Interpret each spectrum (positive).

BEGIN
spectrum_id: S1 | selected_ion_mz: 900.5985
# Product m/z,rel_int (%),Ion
87.047,12,
109.100,16,
124.085,17,
129.054,16,C6H9O3+
133.066,12,C9H9O+
180.137,11,C9H19NNaO+
203.125,12,
219.176,17,
221.177,16,
227.129,12,C12H19O4+
260.159,15,
299.190,15,
349.249,14,
388.365,11,
439.305,12,
454.305,16,
489.444,14,
555.125,12,
643.432,14,C31H63O13+
701.503,12,C35H73O13+
897.580,13,
900.597,100,C46H87NNaO14+ (precursor)
END
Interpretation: Best ion formula, uncertain: C46H87NNaO14+. Another ion of the same compound would help confirm this. RT 606 s.

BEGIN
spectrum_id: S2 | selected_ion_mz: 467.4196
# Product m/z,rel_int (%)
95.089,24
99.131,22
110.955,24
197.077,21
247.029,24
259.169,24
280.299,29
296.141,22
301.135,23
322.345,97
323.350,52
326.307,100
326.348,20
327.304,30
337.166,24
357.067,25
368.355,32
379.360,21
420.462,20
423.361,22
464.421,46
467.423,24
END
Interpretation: No formula scored well. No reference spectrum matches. RT 617 s.

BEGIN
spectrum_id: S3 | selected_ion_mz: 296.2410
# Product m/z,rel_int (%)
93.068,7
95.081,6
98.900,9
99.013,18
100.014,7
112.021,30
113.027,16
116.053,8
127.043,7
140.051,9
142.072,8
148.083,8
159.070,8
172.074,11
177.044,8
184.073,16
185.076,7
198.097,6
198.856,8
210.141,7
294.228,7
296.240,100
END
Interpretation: Tentative formulas, best first: C18H34NS+, score 0.37. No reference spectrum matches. RT 621 s.

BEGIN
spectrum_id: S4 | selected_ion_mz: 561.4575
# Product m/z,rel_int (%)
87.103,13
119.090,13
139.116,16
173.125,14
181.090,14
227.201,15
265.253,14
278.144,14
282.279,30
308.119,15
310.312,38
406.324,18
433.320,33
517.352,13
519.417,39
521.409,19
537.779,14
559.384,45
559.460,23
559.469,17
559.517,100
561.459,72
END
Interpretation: No formula scored well. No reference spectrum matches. RT 629 s.

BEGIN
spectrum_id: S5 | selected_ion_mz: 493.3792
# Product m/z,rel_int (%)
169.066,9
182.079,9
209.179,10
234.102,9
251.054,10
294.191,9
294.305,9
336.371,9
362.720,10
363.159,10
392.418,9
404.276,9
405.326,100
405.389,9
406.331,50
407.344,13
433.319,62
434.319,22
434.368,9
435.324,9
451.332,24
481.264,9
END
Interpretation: Neutral losses: C3H6 to 451.332. Tentative formulas, best first: C32H49N2O2+, score 0.36. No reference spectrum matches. RT 637 s.

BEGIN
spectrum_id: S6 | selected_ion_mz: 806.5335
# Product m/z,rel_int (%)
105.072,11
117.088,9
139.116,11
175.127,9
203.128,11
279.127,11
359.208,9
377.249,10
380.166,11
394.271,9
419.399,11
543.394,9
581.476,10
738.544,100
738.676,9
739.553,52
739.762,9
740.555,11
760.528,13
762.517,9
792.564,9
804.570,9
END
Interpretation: Neutral losses: CH2O2 to 760.528. No formula scored well. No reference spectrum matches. RT 637 s.

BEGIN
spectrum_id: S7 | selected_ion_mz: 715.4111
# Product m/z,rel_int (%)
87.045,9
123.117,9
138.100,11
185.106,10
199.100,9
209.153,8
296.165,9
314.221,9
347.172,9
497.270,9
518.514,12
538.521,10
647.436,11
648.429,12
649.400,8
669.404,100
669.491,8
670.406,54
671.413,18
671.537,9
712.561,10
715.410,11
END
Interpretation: Neutral losses: CH2O2 to 669.404. Low-mass fragments fit 123.117 C9H15+, 87.045 C4H7O2+. No formula scored well. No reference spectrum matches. RT 662 s.

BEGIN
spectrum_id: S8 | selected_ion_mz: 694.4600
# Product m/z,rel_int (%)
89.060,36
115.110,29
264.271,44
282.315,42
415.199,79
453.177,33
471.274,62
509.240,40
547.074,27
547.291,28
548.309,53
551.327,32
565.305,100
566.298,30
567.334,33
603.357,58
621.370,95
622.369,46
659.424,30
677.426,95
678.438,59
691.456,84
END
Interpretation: Neutral losses: H2O + NH3 to 659.424. Low-mass fragments fit 89.060 C4H9O2+. Possible markers: 89.060 (polyethylene glycol unit). No formula scored well. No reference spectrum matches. RT 667 s.

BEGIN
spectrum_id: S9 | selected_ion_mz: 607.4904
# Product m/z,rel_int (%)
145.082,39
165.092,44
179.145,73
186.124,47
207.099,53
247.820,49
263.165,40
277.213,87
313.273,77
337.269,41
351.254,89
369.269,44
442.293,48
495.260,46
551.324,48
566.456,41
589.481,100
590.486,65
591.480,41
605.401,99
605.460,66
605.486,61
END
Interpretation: Best ion formula, uncertain: C37H67O6+. A better scan would help confirm this. Much of the strong signal is not assigned to this ion. RT 679 s.

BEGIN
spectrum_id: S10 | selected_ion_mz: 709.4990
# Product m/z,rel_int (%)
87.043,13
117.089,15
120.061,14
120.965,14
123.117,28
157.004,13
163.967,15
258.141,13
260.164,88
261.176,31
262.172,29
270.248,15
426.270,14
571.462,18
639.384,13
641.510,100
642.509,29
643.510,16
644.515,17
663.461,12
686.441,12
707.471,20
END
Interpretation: Neutral losses: C2H6O to 663.461. Low-mass fragments fit 123.117 C9H15+, 87.043 C4H7O2+. No formula scored well. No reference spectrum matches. RT 683 s.

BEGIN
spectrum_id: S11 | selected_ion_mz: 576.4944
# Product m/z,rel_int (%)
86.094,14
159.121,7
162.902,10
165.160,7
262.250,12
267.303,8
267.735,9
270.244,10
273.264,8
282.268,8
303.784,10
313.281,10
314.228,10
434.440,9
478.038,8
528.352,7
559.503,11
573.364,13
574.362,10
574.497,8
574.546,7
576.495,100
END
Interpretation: Best ion formula, uncertain: C34H67NNaO4+. Another ion of the same compound would help confirm this. RT 709 s.

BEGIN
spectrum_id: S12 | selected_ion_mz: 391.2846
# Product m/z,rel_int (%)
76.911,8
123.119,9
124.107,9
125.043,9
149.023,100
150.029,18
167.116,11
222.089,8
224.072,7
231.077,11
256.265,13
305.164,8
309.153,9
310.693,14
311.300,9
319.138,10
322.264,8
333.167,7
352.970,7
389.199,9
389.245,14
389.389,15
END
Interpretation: Best ion formula, uncertain: C24H39O4+. RT 716 s.

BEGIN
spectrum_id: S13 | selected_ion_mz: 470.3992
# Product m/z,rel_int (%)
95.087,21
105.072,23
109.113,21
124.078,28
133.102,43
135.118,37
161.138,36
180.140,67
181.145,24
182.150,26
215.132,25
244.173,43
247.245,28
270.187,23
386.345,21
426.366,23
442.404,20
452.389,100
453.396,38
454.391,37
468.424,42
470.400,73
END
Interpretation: Best ion formula, uncertain: C31H52NO2+. Much of the strong signal is not assigned to this ion. RT 726 s.

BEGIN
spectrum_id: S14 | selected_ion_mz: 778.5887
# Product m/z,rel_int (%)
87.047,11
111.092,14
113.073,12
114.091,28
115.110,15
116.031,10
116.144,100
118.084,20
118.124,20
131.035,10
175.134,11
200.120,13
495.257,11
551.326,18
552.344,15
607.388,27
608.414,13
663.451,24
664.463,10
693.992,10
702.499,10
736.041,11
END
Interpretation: Low-mass fragments fit 118.124 C6H16NO+, 116.144 C7H18N+, 111.092 C6H11N2+. No formula scored well. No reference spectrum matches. RT 782 s.

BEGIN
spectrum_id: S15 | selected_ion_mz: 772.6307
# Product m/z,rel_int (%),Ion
145.046,15,
184.073,26,
201.060,14,C5H13O8+
206.902,14,
216.142,13,
220.179,14,
256.832,14,
262.930,12,
264.270,100,C18H34N+
328.304,13,
369.352,13,C27H45+
520.522,12,
543.241,16,
562.553,12,C37H72NO2+
574.553,13,C38H72NO2+
575.562,24,
576.554,12,C41H70N+
617.523,14,
637.063,12,
643.999,13,
754.608,16,
756.561,12,
END
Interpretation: Likely formula C44H85NO9 ([M+H]+, ion C44H86NO9+). RT 798 s.

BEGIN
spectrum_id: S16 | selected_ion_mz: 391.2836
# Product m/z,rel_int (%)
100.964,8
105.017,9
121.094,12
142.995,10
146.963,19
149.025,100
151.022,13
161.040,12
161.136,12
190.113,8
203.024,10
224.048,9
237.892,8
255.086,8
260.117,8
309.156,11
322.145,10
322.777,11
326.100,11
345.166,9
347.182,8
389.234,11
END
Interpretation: Best ion formula, uncertain: C24H39O4+. Much of the strong signal is not assigned to this ion. RT 801 s.

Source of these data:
Source given for the study: Homo sapiens
Mass spectrometer: maXis
Preparation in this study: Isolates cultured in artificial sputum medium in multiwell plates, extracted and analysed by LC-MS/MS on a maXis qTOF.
Material: culture
Medium: artificial sputum medium
Project: CF Strains ASM Media
